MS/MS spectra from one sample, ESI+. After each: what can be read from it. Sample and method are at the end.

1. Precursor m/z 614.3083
strong (>30%): 104.107 [C5H14NO+] 184.074 [C5H15NO4P+]
medium (5-30%): 86.097 [C5H12N+] 84.081 [C5H10N+] 520.272 133.078
weak (<5%): 170.884 51.939
Assignment: Tentative composition C30H49NO10P+. Likely class: Glycerophospholipids. (p = 0.90). Retention time: 236 s.

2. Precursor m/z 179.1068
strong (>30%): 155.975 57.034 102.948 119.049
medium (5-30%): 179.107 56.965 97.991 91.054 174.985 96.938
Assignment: C11H15O2+; most likely C11H14O2 as [M+H]+. No structure assigned. Retention time: 236 s.

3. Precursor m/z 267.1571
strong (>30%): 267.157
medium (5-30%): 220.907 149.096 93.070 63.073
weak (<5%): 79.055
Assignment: Reads as inorganic or metal-containing ion. A better scan would help confirm this. (p = 0.78). Retention time: 236 s.

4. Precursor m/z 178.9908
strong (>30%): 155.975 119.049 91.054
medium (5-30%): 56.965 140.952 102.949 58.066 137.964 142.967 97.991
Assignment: Reads as inorganic or metal-containing ion. (p = 0.80). Retention time: 237 s.

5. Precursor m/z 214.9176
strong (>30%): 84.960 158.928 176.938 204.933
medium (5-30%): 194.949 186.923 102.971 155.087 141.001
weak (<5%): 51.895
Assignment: Reads as inorganic or metal-containing ion. (p = 0.80). Retention time: 240 s.

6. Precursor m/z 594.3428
strong (>30%): 104.107 [C5H14NO+] 184.074 [C5H15NO4P+]
medium (5-30%): 86.097 [C5H12N+] 426.761 313.929 125.000 [C2H6O4P+] 559.512
weak (<5%): 69.930 72.081 [C4H10N+] 163.195
Assignment: Tentative composition C28H53NO10P+. A better scan would help confirm this. (p = 0.65). Retention time: 240 s.

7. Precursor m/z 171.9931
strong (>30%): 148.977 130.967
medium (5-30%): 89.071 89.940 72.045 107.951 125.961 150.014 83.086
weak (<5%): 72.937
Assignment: Reads as inorganic or metal-containing ion. (p = 0.80). Retention time: 240 s.

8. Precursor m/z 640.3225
strong (>30%): 104.107 [C5H14NO+] 86.097 [C5H12N+]
medium (5-30%): 70.065 [C4H8N+] 457.258 72.081 [C4H10N+] 120.082 [C8H10N+] 129.102 184.074 508.384 323.874
Assignment: Probably PC 22:4;O2, C30H52NO10P, as [M+Na]+. (p = 0.72). Retention time: 241 s.

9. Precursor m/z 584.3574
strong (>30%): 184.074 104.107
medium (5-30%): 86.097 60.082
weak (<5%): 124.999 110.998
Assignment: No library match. Formula candidates: C34H50NO7+, score 0.30. Small ions: 104.107 C5H14NO+, 86.097 C5H12N+. Commonly read as 104.107 (choline), though other structures fit. Retention time: 242 s.

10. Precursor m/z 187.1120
strong (>30%): 187.112 [C13H15O+ precursor] 88.022
medium (5-30%): 131.086 [C10H11+ (loss of C3H4O)] 145.065 [C10H9O+ (loss of C3H6)] 145.102 [C11H13+ (loss of C2H2O)] 117.070 [C9H9+ (loss of C4H6O)] 169.101 [C13H13+ (loss of H2O)] 159.117 [C12H15+ (loss of CO)] 159.081 [C11H11O+ (loss of C2H4)] 105.070 [C8H9+ (loss of C5H6O)]
Assignment: Composition C13H15O+; not identified further. (p = 0.99). Retention time: 242 s.

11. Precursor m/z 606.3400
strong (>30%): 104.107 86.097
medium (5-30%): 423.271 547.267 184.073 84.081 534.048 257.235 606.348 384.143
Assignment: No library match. Formula candidates: C34H49NNaO7+, score 0.21. Losses from the precursor: C3H9N to 547.267. Small ions: 104.107 C5H14NO+, 86.097 C5H12N+, 84.081 C5H10N+. Commonly read as 104.107 (choline), though other structures fit. Retention time: 245 s.

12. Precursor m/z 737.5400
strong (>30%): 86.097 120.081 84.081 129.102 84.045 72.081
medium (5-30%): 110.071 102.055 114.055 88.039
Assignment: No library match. No confident formula. Small ions: 129.102 C6H13N2O+, 120.081 C8H10N+, 114.055 C5H8NO2+, 110.071 C5H8N3+, 102.055 C4H8NO2+, 88.039 C3H6NO2+, 86.097 C5H12N+, 84.081 C5H10N+, 84.045 C4H6NO+, 72.081 C4H10N+. Commonly read as 120.081 (phenylalanine immonium), 110.071 (histidine immonium), 86.097 (leucine or isoleucine immonium), though other structures fit. Retention time: 250 s.

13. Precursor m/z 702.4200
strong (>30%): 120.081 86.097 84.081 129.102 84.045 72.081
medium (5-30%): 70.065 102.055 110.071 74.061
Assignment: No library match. No confident formula. Small ions: 129.102 C6H13N2O+, 120.081 C8H10N+, 110.071 C5H8N3+, 102.055 C4H8NO2+, 86.097 C5H12N+, 84.081 C5H10N+, 84.045 C4H6NO+, 74.061 C3H8NO+, 72.081 C4H10N+, 70.065 C4H8N+. Commonly read as 120.081 (phenylalanine immonium), 110.071 (histidine immonium), 86.097 (leucine or isoleucine immonium), though other structures fit. Retention time: 251 s.

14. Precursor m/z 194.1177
strong (>30%): 194.118 [C11H16NO2+ precursor] 135.044 [C8H7O2+ (loss of C3H9N)]
medium (5-30%): 58.066 [C3H8N+ (loss of C8H8O2)]
weak (<5%): 107.049 [C7H7O+ (loss of C4H9NO)] 71.952 148.977 136.047
Assignment: [M]+ of C11H16NO2; best candidate, uncertain: (4-carboxyphenyl)methyl-trimethylazanium, C[N+](C)(C)Cc1ccc(C(=O)O)cc1. (p = 0.57). Retention time: 252 s.
Ranked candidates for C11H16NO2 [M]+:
  (4-carboxyphenyl)methyl-trimethylazanium, C[N+](C)(C)Cc1ccc(C(=O)O)cc1: 0.57
  (3-carboxyphenyl)methyl-trimethylazanium, C[N+](C)(C)Cc1cccc(C(=O)O)c1: 0.06
  none of these: 0.37

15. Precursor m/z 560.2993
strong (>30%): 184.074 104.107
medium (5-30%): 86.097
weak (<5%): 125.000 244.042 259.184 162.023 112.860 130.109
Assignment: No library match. No confident formula. Small ions: 104.107 C5H14NO+, 86.097 C5H12N+. Commonly read as 104.107 (choline), though other structures fit. Retention time: 252 s.

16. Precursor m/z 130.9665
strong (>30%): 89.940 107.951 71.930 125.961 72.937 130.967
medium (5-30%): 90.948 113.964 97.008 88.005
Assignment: Probably not a sample metabolite as such: iron adduct ion, FeC2H5NO2+. (p = 0.97). Retention time: 254 s.

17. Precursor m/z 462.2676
strong (>30%): 126.022 [C2H8NO3S+] 337.253 [C24H33O+ (loss of C2H7NO3S)] 462.270 [C26H40NO4S+ precursor] 209.133 [C16H17+] 319.242 [C24H31+ (loss of C2H9NO4S)] 227.143 [C16H19O+]
medium (5-30%): 208.064 [C7H14NO4S+] 213.164 [C16H21+] 199.148 [C15H19+] 159.117 [C12H15+]
Assignment: Tentative composition C26H40NO4S+. (p = 0.64). Retention time: 254 s.

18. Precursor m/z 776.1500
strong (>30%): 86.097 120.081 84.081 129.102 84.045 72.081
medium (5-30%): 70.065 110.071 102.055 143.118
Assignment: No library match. No confident formula. Small ions: 143.118 C7H15N2O+, 129.102 C6H13N2O+, 120.081 C8H10N+, 110.071 C5H8N3+, 102.055 C4H8NO2+, 86.097 C5H12N+, 84.081 C5H10N+, 84.045 C4H6NO+, 72.081 C4H10N+, 70.065 C4H8N+. Commonly read as 120.081 (phenylalanine immonium), 110.071 (histidine immonium), 86.097 (leucine or isoleucine immonium), though other structures fit. Retention time: 255 s.

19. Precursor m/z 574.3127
strong (>30%): 104.107 [C5H14NO+]
medium (5-30%): 391.247 86.097 [C5H12N+] 515.237 [C23H41NaO9P+ (loss of C3H9N)] 184.073 146.982 [C2H5NaO4P+]
Assignment: Tentatively the lipid LPC 18:2;O2 (C26H50NO9P, [M+Na]+). (p = 0.80). Retention time: 261 s.

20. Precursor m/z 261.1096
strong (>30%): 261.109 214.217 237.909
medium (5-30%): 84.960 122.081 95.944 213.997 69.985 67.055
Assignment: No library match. No confident formula. Small ions: 122.081 C4H12NO3+, 67.055 C5H7+. Retention time: 262 s.

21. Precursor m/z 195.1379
strong (>30%): 113.964 81.070 [C6H9+ (loss of C6H10O2)] 93.070 [C7H9+ (loss of C5H10O2)] 135.044 135.117 [C10H15+ (loss of C2H4O2)] 195.138 [C12H19O2+ precursor] 67.055 [C5H7+ (loss of C7H12O2)] 95.086 [C7H11+ (loss of C5H8O2)] 107.086 [C8H11+ (loss of C4H8O2)] 133.101 [C10H13+ (loss of C2H6O2)]
Assignment: Composition C12H19O2+; not identified further. (p = 1.00). Retention time: 262 s.

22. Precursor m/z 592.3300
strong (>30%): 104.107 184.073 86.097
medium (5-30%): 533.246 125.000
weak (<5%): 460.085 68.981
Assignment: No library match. Formula candidates: C26H51NNaO12+, score 0.37. Small ions: 104.107 C5H14NO+, 86.097 C5H12N+. Commonly read as 104.107 (choline), though other structures fit. Retention time: 263 s.

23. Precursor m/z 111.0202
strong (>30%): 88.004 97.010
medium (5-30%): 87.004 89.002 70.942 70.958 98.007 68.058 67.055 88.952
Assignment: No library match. No confident formula. Retention time: 264 s.

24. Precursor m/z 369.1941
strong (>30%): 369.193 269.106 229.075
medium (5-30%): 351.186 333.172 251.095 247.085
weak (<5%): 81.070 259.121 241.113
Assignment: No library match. No confident formula. Losses from the precursor: 2 H2O to 333.172. Small ions: 81.070 C6H9+. Retention time: 265 s.

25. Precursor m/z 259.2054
strong (>30%): 259.206 [C18H27O+ precursor] 116.071
medium (5-30%): 241.195 [C18H25+ (loss of H2O)] 185.133 [C14H17+ (loss of C4H10O)] 102.055 147.117 [C11H15+ (loss of C7H12O)] 145.101 [C11H13+ (loss of C7H14O)] 173.133 [C13H17+ (loss of C5H10O)] 207.876 161.133 [C12H17+ (loss of C6H10O)]
Assignment: Tentative composition C18H27O+. (p = 0.90). Retention time: 265 s.
Ranked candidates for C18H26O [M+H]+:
  CC12CCC3C4CCCC=C4CCC3C1CCC2=O: 0.29
  CC12CCCCC1=CCC1C3CCC(=O)C3CCC12: 0.12
  none of these: 0.59

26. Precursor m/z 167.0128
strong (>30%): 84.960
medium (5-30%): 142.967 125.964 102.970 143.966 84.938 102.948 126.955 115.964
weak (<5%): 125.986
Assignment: Reads as inorganic or metal-containing ion. (p = 0.80). Retention time: 267 s.

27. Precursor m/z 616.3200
strong (>30%): 104.107 [C5H14NO+] 184.074 86.097 [C5H12N+]
medium (5-30%): 125.000 60.081 [C3H10N+] 129.102 602.583 136.076 [C8H10NO+]
weak (<5%): 128.952 120.081 [C8H10N+]
Assignment: Tentative composition C28H52NNaO10P+. Another ion of the same compound would help confirm this. (p = 0.57). Retention time: 267 s.

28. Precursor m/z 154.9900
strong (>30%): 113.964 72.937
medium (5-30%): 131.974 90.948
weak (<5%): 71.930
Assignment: Reads as inorganic or metal-containing ion. (p = 0.80). Retention time: 270 s.

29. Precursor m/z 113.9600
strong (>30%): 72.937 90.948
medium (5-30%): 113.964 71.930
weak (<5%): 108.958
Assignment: Reads as inorganic or metal-containing ion. (p = 0.80). Retention time: 273 s.

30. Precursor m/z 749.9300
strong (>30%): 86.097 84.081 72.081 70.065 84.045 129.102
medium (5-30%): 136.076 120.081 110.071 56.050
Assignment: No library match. No confident formula. Small ions: 136.076 C8H10NO+, 129.102 C6H13N2O+, 120.081 C8H10N+, 110.071 C5H8N3+, 86.097 C5H12N+, 84.081 C5H10N+, 84.045 C4H6NO+, 72.081 C4H10N+, 70.065 C4H8N+, 56.050 C3H6N+. Commonly read as 136.076 (tyrosine immonium), 120.081 (phenylalanine immonium), 110.071 (histidine immonium), though other structures fit. Retention time: 273 s.

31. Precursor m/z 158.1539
strong (>30%): 158.154 [C9H20NO+ precursor] 102.091 [C5H12NO+ (loss of C4H8)]
medium (5-30%): 57.070 [C4H9+ (loss of C5H11NO)] 117.960
weak (<5%): 76.933 128.951 55.935 135.970
Assignment: C9H20NO+; most likely C9H19NO as [M+H]+. No structure assigned. A better scan would help confirm this. (p = 0.87). Retention time: 276 s.

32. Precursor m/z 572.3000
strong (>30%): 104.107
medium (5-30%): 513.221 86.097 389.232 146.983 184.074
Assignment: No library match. No confident formula. Small ions: 104.107 C5H14NO+, 86.097 C5H12N+. Commonly read as 104.107 (choline), though other structures fit. Retention time: 277 s.

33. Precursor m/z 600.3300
strong (>30%): 184.074 [C5H15NO4P+] 104.107 [C5H14NO+]
medium (5-30%): 86.097 [C5H12N+] 60.081 [C3H10N+] 125.000 [C2H6O4P+]
Assignment: C30H51NO9P+; most likely C30H50NO9P as [M+H]+. No structure assigned. Likely class: Glycerophospholipids. (p = 0.73). Retention time: 277 s.

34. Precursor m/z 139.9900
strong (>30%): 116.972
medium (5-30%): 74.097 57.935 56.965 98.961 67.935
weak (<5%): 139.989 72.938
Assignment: Reads as inorganic or metal-containing ion. (p = 0.80). Retention time: 278 s.

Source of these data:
Organism: Mus musculus
Acquired on: Q Exactive
Study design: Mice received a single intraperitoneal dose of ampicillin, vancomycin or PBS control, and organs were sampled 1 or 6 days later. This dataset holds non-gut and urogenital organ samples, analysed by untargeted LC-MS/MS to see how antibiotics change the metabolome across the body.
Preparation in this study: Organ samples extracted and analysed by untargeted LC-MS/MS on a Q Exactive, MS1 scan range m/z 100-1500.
This injection: sex: female; material: heart
Study: ABX 3D Mouse Plates 22-28
